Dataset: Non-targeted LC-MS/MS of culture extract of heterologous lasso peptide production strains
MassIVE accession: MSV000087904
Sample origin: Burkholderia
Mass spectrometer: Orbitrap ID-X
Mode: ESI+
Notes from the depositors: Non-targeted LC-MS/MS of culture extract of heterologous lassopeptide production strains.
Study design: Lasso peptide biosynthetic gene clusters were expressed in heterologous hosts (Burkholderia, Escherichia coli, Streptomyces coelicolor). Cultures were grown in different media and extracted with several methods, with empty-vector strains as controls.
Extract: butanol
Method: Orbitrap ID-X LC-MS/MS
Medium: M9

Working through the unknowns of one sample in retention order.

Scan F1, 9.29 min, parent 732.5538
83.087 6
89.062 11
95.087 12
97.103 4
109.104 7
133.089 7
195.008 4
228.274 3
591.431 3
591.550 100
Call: Ranked ion formulas (unconfirmed): C40H79NO8P+, score 0.14.

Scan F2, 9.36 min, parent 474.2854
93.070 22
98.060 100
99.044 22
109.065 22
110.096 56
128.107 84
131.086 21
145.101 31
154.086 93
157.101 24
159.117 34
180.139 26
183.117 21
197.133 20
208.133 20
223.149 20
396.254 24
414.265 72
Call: Assigned ions: 154.086 C8H12NO2+, 128.107 C7H14NO+, 98.060 C5H8NO+. Tentatively CC(=O)OC(C)C=CC(=O)NC1CC(C)C(CC=C(C)C=CC2OC(C)CC3(CO3)C2O)OC1C or a related isomer (C27H41NO7, [M+H-H2O]+).
Possible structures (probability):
- CC(=O)OC(C)C=CC(=O)NC1CC(C)C(CC=C(C)C=CC2OC(C)CC3(CO3)C2O)OC1C as [M+H-H2O]+: 11%
- CC(=O)OC(C)C=CC(=O)NC1CC(C)C(CC=C(C)C=CC2CC3(CO3)CC(C)(O)O2)OC1C as [M+H-H2O]+: 4%
- CC(=O)OC(C)C=CC(=O)NC1CC(C)C(CC=C(C)C=CC2CC3(C=C(C)O2)CO3)OC1C as [M+H]+ (in silico): 3%
- not listed: 82%

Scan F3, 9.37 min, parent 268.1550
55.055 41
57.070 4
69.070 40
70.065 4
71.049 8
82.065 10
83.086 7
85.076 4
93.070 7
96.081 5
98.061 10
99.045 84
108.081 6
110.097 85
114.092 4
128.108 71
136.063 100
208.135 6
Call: Assigned ions: 128.108 C7H14NO+, 110.097 C7H12N+, 99.045 C5H7O2+, 55.055 C4H7+. Ion formula C14H22NO4+; adduct and structure open.

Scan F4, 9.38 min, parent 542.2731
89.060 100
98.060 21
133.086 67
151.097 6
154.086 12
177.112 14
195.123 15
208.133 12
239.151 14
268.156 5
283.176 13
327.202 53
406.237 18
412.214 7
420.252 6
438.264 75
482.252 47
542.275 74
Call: Mass differences fit C2H4O2 to 482.252. Ion formula probably C28H41NNaO8+. This ion alone may not settle the call.

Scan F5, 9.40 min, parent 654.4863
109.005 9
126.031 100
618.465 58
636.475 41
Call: Mass differences fit H2O to 636.475, 2 H2O to 618.465. C37H69NO6P+; most likely C37H68NO6P as [M+H]+. No structure assigned.
Possible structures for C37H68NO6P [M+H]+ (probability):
- CC(CCC(O)C(O)C(O)COP(=O)(O)CCN)C1CCC2(C)C1CCC1(C)C2CCC2C3(C)CCCC(C)(C)C3CCC21C (in silico): 14%
- not listed: 86%

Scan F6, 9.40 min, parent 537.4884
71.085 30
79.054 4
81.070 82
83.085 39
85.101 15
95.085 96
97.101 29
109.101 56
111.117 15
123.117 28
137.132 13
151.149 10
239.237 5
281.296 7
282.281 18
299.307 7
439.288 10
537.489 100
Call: Ranked ion formulas (unconfirmed): C34H65O4+, score 0.80. Assuming C34H65O4+: fragments: 109.101 C8H13+, 97.101 C7H13+, 95.085 C7H11+, 83.085 C6H11+, 81.070 C6H9+, 71.085 C5H11+.

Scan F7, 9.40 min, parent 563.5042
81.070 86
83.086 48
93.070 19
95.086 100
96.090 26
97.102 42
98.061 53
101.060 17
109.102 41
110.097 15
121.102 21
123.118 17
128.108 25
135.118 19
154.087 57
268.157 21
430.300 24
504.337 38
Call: Ion formula probably C36H67O4+.

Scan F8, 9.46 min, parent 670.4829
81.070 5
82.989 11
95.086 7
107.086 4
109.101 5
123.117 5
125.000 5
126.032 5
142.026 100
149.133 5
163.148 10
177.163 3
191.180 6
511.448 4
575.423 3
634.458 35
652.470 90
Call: Mass differences fit H2O to 652.470, 2 H2O to 634.458. By mass alone: 163.148 C12H19+, 123.117 C9H15+, 109.101 C8H13+, 95.086 C7H11+. Ranked ion formulas (unconfirmed): C37H69NO7P+, score 0.87. Top candidate: [M+H]+ of C37H68NO7P.

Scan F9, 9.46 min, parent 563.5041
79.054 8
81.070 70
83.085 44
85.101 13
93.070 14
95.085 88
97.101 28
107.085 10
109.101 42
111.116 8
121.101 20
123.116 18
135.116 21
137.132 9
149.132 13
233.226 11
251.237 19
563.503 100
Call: Ion formula probably C36H67O4+.

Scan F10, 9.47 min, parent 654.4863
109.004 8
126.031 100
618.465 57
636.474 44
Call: Mass differences fit H2O to 636.474, 2 H2O to 618.465. C37H69NO6P+; most likely C37H68NO6P as [M+H]+. No structure assigned.
Possible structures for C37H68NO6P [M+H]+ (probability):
- CC(CCC(O)C(O)C(O)COP(=O)(O)CCN)C1CCC2(C)C1CCC1(C)C2CCC2C3(C)CCCC(C)(C)C3CCC21C (in silico): 14%
- not listed: 86%

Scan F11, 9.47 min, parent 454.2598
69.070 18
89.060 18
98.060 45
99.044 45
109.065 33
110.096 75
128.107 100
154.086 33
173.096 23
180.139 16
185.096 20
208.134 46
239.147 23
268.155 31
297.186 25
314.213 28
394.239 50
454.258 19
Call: Tentatively C=C1CC2(CO2)C(O)C(C=CC(C)=CCC2OC(C)C(NC(=O)C=CC(C)OC(C)=O)CC2C)O1 or a related isomer (C27H39NO7, [M+H-2H2O]+).
Possible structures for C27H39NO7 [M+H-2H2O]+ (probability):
- C=C1CC2(CO2)C(O)C(C=CC(C)=CCC2OC(C)C(NC(=O)C=CC(C)OC(C)=O)CC2C)O1: 32%
- not listed: 68%

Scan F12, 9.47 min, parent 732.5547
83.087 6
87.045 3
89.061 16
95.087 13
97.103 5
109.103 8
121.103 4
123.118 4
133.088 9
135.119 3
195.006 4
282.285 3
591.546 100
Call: Ion formula probably C40H79NO8P+. This spectrum alone may not be enough to confirm it.

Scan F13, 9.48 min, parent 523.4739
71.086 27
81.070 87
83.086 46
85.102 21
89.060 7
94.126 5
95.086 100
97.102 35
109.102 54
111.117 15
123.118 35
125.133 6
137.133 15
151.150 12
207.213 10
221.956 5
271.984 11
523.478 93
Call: By mass alone: 109.102 C8H13+, 97.102 C7H13+, 95.086 C7H11+, 83.086 C6H11+, 81.070 C6H9+. Ranked ion formulas (unconfirmed): C33H63O4+, score 0.86; C34H59N4+, score 0.13. Top candidate: [M+H]+ of C33H62O4.

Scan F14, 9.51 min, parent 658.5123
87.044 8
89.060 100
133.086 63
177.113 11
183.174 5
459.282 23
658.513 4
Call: Main product ions: 183.174 C12H23O+, 177.113 C8H17O4+, 133.086 C6H13O3+, 89.060 C4H9O2+, 87.044 C4H7O2+. C33H72NO11+; most likely C33H68O11 as [M+NH4]+. No structure assigned.
Possible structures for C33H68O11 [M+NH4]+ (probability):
- C13-Alcohol-10-ethoxylate, CCCCCCCCCCCCCOCCOCCOCCOCCOCCOCCOCCOCCOCCOCCO: 23%
- CCCCCCCCCCCC(C)OCCOCCOCCOCCOCCOCCOCCOCCOCCOCCO: 20%
- CC(C)CCCCCCCCCCOCCOCCOCCOCCOCCOCCOCCOCCOCCOCCO: 5%
- not listed: 52%

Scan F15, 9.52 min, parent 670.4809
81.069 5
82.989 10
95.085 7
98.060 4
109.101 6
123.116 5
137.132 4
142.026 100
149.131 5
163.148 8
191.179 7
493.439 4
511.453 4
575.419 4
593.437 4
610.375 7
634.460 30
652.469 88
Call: Mass differences fit H2O to 652.469, 2 H2O to 634.460. By mass alone: 163.148 C12H19+, 109.101 C8H13+, 95.085 C7H11+. Ranked ion formulas (unconfirmed): C37H69NO7P+, score 0.65; C44H64NO4+, score 0.19; C39H64N3O6+, score 0.13. Top candidate: [M+H]+ of C37H68NO7P.

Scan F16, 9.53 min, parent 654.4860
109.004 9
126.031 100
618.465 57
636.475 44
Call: Mass differences fit H2O to 636.475, 2 H2O to 618.465. C37H69NO6P+; most likely C37H68NO6P as [M+H]+. No structure assigned. Class: Prenol lipids.
Possible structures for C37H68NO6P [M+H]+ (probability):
- CC(CCC(O)C(O)C(O)COP(=O)(O)CCN)C1CCC2(C)C1CCC1(C)C2CCC2C3(C)CCCC(C)(C)C3CCC21C (in silico): 14%
- not listed: 86%

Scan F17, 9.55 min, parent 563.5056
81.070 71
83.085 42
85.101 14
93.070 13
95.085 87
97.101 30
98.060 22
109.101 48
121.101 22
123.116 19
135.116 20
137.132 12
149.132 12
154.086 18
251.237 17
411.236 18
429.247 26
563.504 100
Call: Ion formula probably C36H67O4+.

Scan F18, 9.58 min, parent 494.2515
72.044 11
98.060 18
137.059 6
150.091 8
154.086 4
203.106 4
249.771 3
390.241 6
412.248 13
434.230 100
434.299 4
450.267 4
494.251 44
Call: Mass differences fit C2H4O2 to 434.230. By mass alone: 72.044 C3H6NO+. Ranked ion formulas (unconfirmed): C27H37NNaO6+, score 0.17.

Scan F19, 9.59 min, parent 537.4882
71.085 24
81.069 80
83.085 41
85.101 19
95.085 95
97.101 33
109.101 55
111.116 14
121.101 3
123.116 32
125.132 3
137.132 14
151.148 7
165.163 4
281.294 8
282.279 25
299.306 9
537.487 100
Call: By mass alone: 109.101 C8H13+, 97.101 C7H13+, 95.085 C7H11+, 83.085 C6H11+, 81.069 C6H9+.

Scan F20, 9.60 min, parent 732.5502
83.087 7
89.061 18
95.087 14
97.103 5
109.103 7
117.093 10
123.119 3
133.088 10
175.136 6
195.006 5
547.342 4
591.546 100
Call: Ion formula probably C36H78NO13+. This scan alone may not settle the call.

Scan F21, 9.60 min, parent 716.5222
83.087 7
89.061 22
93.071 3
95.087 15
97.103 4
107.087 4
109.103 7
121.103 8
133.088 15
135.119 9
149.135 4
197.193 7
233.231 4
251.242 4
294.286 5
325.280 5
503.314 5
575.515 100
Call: Fragment formulas: 575.515 C34H72O4P+, 503.314 C26H48O7P+. C39H75NO8P+; most likely C39H74NO8P as [M+H]+. No structure assigned.

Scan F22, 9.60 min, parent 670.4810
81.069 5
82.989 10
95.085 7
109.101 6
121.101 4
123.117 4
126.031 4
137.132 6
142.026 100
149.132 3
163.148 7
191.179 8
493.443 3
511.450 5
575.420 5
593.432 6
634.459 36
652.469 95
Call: Mass differences fit H2O to 652.469, 2 H2O to 634.459. Ranked ion formulas (unconfirmed): C37H69NO7P+, score 0.74; C39H64N3O6+, score 0.19. Top candidate: [M+H]+ of C37H68NO7P. Assuming C37H69NO7P+: fragment formulas: 652.469 C37H67NO6P+, 634.459 C37H65NO5P+, 191.179 C14H23+, 163.148 C12H19+, 142.026 C2H9NO4P+, 82.989 H4O3P+.

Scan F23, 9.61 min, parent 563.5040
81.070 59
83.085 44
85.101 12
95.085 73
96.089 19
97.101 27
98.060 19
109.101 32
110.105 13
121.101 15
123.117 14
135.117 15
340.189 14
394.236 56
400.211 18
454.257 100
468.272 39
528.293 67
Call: Ion formula probably C36H67O4+. This scan alone may not settle the call. Some main peaks are unassigned, so the spectrum may be mixed.

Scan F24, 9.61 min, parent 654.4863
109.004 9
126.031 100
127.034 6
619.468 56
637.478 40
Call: Ion formula probably C37H69NO6P+. This scan alone may not settle the call.

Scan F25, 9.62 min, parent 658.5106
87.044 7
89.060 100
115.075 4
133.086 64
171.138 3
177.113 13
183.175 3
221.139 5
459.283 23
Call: Assigned ions: 133.086 C6H13O3+, 89.060 C4H9O2+. C33H72NO11+; most likely C33H68O11 as [M+NH4]+. No structure assigned.
Possible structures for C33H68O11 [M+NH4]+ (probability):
- C13-Alcohol-10-ethoxylate, CCCCCCCCCCCCCOCCOCCOCCOCCOCCOCCOCCOCCOCCOCCO: 23%
- CCCCCCCCCCCC(C)OCCOCCOCCOCCOCCOCCOCCOCCOCCOCCO: 20%
- CC(C)CCCCCCCCCCOCCOCCOCCOCCOCCOCCOCCOCCOCCOCCO: 5%
- not listed: 52%
